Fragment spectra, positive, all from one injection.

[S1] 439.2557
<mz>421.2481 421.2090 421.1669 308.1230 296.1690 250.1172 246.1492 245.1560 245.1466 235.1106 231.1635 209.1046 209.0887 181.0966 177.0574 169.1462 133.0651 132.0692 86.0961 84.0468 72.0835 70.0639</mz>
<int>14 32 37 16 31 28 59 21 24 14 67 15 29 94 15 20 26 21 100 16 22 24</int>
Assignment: Losses from the precursor: H2O to 421.2481. By mass alone: 86.0961 C5H12N+. Eluted at 687 s.

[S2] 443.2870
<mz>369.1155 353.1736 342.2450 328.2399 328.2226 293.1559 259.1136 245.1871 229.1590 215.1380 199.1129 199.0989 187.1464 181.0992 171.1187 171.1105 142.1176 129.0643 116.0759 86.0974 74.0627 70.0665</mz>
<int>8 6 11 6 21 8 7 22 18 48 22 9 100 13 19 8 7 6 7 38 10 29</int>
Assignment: Best ion formula, uncertain: C21H39N4O6+. This scan alone may not settle the call. Eluted at 687 s.

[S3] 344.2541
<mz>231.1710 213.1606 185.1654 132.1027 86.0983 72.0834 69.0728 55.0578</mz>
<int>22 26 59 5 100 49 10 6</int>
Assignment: Best ion formula, uncertain: C17H34N3O4+. The call may need more than this one scan. Some main peaks are unassigned, so the spectrum may be mixed. Eluted at 688 s.

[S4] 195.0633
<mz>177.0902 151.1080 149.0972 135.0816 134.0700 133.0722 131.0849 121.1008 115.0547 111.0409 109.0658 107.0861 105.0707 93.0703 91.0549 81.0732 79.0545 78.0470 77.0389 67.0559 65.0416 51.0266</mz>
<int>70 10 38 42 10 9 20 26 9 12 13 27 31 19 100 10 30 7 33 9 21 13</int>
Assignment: By mass alone: 109.0658 C7H9O+, 93.0703 C7H9+, 79.0545 C6H7+. Eluted at 689 s.

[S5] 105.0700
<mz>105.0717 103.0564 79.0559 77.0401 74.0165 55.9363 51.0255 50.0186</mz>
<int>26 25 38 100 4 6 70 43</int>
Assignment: Ion formula C8H9+; adduct and structure open. This scan alone may not settle the call. Some main peaks are unassigned, so the spectrum may be mixed. Eluted at 690 s.

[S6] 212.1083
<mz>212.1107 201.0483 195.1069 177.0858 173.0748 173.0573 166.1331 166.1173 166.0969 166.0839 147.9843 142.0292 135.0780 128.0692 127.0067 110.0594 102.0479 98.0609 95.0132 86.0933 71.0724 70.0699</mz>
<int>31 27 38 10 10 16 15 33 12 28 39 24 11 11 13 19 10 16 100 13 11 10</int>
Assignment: No annotation. Eluted at 690 s.

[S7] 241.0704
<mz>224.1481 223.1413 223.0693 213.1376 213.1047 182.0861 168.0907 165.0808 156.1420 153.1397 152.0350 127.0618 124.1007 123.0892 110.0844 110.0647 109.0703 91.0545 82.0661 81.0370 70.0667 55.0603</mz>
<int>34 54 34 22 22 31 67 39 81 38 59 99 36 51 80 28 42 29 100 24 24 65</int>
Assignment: By mass alone: 91.0545 C7H7+, 82.0661 C5H8N+. Eluted at 690 s.

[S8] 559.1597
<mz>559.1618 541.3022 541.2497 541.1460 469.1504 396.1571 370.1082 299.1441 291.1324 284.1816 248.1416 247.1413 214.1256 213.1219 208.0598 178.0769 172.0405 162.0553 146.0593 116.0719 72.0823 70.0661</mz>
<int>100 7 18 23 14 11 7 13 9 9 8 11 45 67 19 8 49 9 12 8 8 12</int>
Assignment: By mass alone: 116.0719 C5H10NO2+, 70.0661 C4H8N+. Eluted at 690 s.

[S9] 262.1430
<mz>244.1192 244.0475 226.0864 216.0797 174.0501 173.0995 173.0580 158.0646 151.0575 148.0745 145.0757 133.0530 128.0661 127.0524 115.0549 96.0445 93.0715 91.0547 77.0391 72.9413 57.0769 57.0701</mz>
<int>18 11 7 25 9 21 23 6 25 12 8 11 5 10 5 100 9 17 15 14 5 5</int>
<annotation>"" "" "" "C13H12O3+•" "" "" "" "" "" "" "" "C8H7NO+•" "" "" "C9H7+" "C5H6NO+" "" "C7H7+" "C6H5+" "" "" "C4H9+"</annotation>
Assignment: C15H20NO3+; most likely C15H19NO3 as [M+H]+. No structure assigned. (p = 0.84). Eluted at 691 s.

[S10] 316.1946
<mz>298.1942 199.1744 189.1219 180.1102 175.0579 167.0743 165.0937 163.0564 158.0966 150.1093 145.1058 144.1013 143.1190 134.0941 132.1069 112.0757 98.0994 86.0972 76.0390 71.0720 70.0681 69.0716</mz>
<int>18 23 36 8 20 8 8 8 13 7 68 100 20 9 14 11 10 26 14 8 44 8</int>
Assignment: Best ion formula, uncertain: C15H27N2O5+. The selected precursor is its M+1 isotope peak. Eluted at 691 s.

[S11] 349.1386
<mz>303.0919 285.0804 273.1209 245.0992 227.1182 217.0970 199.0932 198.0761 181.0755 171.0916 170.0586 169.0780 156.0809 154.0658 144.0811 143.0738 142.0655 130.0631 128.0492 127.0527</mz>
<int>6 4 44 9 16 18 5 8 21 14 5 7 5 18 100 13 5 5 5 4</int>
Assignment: Losses from the precursor: C5H8O4 to 217.0970. By mass alone: 171.0916 C11H11N2+, 156.0809 C11H10N+, 144.0811 C10H10N+, 142.0655 C10H8N+, 128.0492 C9H6N+. Eluted at 691 s.

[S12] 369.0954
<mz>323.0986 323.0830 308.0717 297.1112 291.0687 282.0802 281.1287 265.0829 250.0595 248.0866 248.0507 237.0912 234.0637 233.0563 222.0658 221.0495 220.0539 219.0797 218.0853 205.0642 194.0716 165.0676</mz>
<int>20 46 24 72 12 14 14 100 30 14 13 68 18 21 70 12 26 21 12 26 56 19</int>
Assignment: Best ion formula, uncertain: C20H17O7+. Eluted at 691 s.

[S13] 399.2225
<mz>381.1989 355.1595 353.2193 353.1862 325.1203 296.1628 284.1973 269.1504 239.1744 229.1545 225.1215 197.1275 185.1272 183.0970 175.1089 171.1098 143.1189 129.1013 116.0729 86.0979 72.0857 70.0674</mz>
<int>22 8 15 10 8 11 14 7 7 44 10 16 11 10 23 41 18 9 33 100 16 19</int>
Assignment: Best ion formula, uncertain: C18H31N4O6+. The call may need more than this one scan. Eluted at 691 s.

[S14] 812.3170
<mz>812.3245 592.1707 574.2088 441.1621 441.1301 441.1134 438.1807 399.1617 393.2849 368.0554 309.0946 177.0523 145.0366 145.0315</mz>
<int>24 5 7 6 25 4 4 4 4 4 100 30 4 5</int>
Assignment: Best ion formula, uncertain: C34H54NO21+. Eluted at 691 s.

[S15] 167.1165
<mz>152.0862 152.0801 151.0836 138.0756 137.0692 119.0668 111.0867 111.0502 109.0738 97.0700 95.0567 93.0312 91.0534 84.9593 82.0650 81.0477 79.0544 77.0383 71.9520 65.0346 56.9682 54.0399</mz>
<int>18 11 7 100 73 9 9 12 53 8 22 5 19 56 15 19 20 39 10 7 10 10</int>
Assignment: Best ion formula, uncertain: C9H15N2O+. The call may need more than this one scan. Some main peaks are unassigned, so the spectrum may be mixed. Eluted at 692 s.

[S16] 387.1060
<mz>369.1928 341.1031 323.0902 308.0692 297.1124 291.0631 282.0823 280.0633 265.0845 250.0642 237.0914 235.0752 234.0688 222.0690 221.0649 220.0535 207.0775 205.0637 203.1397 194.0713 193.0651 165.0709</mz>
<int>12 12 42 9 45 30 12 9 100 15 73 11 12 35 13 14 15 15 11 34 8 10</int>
<annotation>"" "C19H17O6+" "C19H15O5+" "" "C18H17O4+" "" "" "" "" "C16H10O3+•" "C16H13O2+" "C16H11O2+" "C16H10O2+•" "C15H10O2+•" "C8H13O7+" "C15H8O2+•" "" "" "" "" "C14H9O+" "C13H9+"</annotation>
Assignment: Best ion formula, uncertain: C20H19O8+. Another ion of the same compound would help confirm this. (p = 0.75). Eluted at 692 s.

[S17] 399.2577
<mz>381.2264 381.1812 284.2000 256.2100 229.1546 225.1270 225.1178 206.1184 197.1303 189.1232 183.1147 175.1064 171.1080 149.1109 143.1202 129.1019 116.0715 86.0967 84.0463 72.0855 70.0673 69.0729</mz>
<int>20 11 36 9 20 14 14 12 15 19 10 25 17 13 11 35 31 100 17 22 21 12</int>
<annotation>"C19H31N3O5+•" "" "" "" "C11H21N2O3+" "C16H17O+" "" "C12H16NO2+" "C10H17N2O2+" "C8H17N2O3+" "" "" "" "" "" "C6H13N2O+" "C5H10NO2+" "C5H12N+" "" "" "" ""</annotation>
Assignment: Best ion formula, uncertain: C19H35N4O5+. This scan alone may not settle the call. (p = 0.66). Eluted at 692 s.

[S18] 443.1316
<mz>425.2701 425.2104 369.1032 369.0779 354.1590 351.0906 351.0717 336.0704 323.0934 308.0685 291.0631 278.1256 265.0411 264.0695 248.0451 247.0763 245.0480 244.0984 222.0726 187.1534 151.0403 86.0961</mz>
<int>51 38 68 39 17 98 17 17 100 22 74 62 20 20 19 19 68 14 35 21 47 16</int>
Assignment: By mass alone: 86.0961 C5H12N+. Eluted at 692 s.

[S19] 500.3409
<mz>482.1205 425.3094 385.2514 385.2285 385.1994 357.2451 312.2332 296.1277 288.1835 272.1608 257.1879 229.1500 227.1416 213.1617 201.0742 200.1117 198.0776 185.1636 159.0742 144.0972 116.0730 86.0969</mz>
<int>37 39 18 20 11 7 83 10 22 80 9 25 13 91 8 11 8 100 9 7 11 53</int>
<annotation>"" "" "C23H33N2O3+" "" "" "" "C21H30NO+" "" "" "C12H22N3O4+" "C13H25N2O3+" "" "C14H17N3+•" "C11H21N2O2+" "" "" "" "" "" "" "" "C5H12N+"</annotation>
Assignment: C24H46N5O6+; most likely C24H45N5O6 as [M+H]+. No structure assigned. This scan alone may not settle the call. (p = 0.76). Eluted at 692 s.

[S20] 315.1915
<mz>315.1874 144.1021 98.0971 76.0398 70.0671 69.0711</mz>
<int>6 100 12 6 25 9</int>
<annotation>"" "C7H14NO2+" "C6H12N+" "C2H6NO2+" "" "C5H9+"</annotation>
Assignment: C15H27N2O5+; most likely C15H26N2O5 as [M+H]+. No structure assigned. Class: Carboxylic acids and derivatives. (p = 0.89). Eluted at 693 s.

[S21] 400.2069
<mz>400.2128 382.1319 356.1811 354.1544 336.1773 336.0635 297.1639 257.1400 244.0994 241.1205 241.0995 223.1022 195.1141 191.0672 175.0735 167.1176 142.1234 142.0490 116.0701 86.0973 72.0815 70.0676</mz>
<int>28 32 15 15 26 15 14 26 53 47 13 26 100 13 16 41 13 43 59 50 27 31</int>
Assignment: By mass alone: 116.0701 C5H10NO2+, 86.0973 C5H12N+, 72.0815 C4H10N+. Eluted at 693 s.

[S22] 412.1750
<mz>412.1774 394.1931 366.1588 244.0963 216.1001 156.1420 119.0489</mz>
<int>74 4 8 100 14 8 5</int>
<annotation>"C23H26NO6+ (precursor)" "" "" "C14H14NO3+" "" "" "C8H7O+"</annotation>
Assignment: Best ion formula, uncertain: C23H26NO6+. (p = 0.59). Eluted at 693 s.

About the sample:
Source given for the study: vinegar
MS platform: Agilent 5977B,  TripleTOF5600
Material: commercial vinegar
Data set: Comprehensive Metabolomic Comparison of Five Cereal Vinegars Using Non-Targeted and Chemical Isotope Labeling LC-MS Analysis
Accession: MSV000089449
